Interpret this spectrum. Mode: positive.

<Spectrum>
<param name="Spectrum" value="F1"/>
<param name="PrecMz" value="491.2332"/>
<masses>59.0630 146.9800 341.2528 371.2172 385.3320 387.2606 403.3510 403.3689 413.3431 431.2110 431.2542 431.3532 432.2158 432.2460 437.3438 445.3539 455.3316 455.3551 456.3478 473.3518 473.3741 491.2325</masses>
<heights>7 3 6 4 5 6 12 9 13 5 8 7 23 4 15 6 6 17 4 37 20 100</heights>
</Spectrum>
Tentative composition C24H35N4O5S+. This spectrum alone may not be enough to confirm it. Retention time: 1.1 min.

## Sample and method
Species: Homo sapiens
Neuropathy: no neuropathy
Clinical group: Pre-diabetic
Method: reversed-phase LC-MS QTOF positive mode
Material: plasma
Study: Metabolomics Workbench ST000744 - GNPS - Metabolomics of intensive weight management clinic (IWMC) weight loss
Keywords: Metabolomics Workbench, ST000744, MS analysis
